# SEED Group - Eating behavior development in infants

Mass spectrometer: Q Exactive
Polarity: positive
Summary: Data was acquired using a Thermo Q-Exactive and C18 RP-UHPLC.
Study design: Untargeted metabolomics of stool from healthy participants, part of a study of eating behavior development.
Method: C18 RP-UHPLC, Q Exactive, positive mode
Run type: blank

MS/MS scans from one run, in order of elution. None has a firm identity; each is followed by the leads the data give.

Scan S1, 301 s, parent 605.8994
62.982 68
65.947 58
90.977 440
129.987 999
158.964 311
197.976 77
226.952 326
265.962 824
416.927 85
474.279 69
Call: Likely inorganic or metal-containing ion.

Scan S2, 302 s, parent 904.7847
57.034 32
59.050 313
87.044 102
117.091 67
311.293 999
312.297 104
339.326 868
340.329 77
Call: Low-mass fragments fit 117.091 C6H13O2+, 87.044 C4H7O2+, 59.050 C3H7O+.

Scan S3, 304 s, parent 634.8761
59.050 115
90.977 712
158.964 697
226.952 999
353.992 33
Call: Likely inorganic or metal-containing ion.

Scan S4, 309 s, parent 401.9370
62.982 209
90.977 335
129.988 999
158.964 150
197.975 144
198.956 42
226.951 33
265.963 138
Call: Likely inorganic or metal-containing ion.

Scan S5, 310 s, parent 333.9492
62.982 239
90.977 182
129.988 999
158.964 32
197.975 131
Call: Likely inorganic or metal-containing ion.

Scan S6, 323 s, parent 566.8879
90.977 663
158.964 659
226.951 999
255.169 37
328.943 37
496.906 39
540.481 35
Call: Likely inorganic or metal-containing ion.

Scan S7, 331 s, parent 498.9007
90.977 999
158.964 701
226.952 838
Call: Reads as salt cluster ion (C7H3O10F6Na6+).

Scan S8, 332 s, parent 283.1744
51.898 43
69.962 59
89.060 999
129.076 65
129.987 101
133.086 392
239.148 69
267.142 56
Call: [M+H]+ of C12H26O7, probably Hexaethylene glycol, OCCOCCOCCOCCOCCOCCO.
Chance of each structure for C12H26O7 [M+H]+: Hexaethylene glycol, OCCOCCOCCOCCOCCOCCO (81%); none of these (19%)
Fragment ions: 89.060 = C4H9O2+; 133.086 = C6H13O3+; 239.148 = C10H23O6+

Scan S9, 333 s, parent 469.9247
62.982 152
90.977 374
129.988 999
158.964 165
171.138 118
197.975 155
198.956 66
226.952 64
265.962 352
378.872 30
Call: Likely inorganic or metal-containing ion.

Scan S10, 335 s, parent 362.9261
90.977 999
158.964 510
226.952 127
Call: Reads as salt cluster ion (C5H5O10Na6+).

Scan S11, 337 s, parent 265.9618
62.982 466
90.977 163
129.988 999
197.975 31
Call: Likely inorganic or metal-containing ion.

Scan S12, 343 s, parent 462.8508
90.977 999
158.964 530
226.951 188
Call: Reads as salt cluster ion (C4H8O10Cl2Na6K+).

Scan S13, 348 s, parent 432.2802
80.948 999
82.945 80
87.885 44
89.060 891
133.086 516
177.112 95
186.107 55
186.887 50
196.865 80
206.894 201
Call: The ion is C18H42NO10+. Another ion of the same compound would help confirm this.
Fragment ions: 89.060 = C4H9O2+; 133.086 = C6H13O3+; 177.112 = C8H17O4+

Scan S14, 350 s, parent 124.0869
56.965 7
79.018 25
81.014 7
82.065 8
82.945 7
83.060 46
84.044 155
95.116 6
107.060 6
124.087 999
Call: The ion is C6H10N3+.

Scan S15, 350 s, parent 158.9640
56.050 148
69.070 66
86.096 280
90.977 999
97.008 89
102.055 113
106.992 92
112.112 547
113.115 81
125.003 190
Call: Not annotated.

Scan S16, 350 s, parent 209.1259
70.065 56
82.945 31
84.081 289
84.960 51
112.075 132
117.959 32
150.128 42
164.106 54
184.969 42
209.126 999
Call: Likely formula C9H18N2O2 ([M+Na]+, ion C9H18N2NaO2+). Another ion of the same compound would help confirm this.
Fragment ions: 70.065 = C4H8N+; 84.081 = C5H10N+; 112.075 = C6H10NO+; 209.126 = precursor

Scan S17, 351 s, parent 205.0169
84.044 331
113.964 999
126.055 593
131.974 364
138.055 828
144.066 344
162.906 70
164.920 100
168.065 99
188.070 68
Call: Likely inorganic or metal-containing ion. A better scan would help confirm this.

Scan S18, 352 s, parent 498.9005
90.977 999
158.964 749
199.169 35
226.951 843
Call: Reads as salt cluster ion (C7H3O10F6Na6+).

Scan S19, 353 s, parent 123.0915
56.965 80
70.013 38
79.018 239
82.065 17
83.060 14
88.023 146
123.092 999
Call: Tentative composition C7H11N2+. This spectrum alone may not be enough to confirm it.

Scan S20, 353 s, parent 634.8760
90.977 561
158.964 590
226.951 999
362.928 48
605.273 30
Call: Likely inorganic or metal-containing ion.

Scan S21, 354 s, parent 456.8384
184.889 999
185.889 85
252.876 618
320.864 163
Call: Likely inorganic or metal-containing ion.

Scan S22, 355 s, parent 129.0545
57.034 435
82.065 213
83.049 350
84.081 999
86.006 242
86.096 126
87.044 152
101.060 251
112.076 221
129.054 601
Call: Precursor loses CO to 101.060, C2H2O to 87.044, CH2O2 to 83.049. Low-mass fragments fit 101.060 C5H9O2+, 87.044 C4H7O2+, 83.049 C5H7O+, 57.034 C3H5O+.

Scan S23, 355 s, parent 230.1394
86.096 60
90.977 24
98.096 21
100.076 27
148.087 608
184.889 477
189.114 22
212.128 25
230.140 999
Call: Likely formula C12H15N5 ([M+H]+, ion C12H16N5+). A better scan would help confirm this.
Chance of each structure for C12H15N5 [M+H]+: Cc1cc(Nc2nc(C)cc(C)n2)nc(C)n1 (in silico) (5%); Cc1cc(C)nc(Nc2nc(C)cc(C)n2)n1 (4%); Cc1cc(Nc2cc(C)nc(C)n2)nc(C)n1 (3%); none of these (88%)
Fragment ions: 86.096 = C5H12N+; 148.087 = C8H10N3+; 230.140 = precursor

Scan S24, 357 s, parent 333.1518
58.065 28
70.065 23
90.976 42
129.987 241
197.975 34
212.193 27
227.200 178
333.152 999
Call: Low-mass fragments fit 70.065 C4H8N+, 58.065 C3H8N+.

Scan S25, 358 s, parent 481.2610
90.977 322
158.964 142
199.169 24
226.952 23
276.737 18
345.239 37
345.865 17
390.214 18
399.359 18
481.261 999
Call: The ion is C20H42NaO11+. Another ion of the same compound would help confirm this.

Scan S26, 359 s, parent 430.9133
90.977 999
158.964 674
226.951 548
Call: Reads as salt cluster ion (C6H6O12Na7+).

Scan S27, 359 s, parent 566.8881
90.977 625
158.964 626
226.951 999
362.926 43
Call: Likely inorganic or metal-containing ion.

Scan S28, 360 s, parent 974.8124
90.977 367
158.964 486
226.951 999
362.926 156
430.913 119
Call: Reads as salt cluster ion (C14H10O24F6Na13+).

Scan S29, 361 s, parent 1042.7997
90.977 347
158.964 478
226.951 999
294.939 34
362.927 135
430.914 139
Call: Reads as salt cluster ion (C15H11O26F6Na14+).

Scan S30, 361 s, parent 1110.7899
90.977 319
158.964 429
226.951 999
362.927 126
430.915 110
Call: Reads as salt cluster ion (C16H12O28F6Na15+).

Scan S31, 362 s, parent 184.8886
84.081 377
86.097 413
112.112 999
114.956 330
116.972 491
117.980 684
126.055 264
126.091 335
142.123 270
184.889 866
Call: No confident match or formula.

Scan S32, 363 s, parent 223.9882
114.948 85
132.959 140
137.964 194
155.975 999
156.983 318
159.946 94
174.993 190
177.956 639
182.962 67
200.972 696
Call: Likely inorganic or metal-containing ion.

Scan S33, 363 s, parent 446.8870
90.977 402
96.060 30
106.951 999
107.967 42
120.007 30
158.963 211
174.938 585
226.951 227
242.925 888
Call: Likely inorganic or metal-containing ion.

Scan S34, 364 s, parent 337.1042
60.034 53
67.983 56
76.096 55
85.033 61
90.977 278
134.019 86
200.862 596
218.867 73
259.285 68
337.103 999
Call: The ion is C18H18NaO5+. Another ion of the same compound would help confirm this.
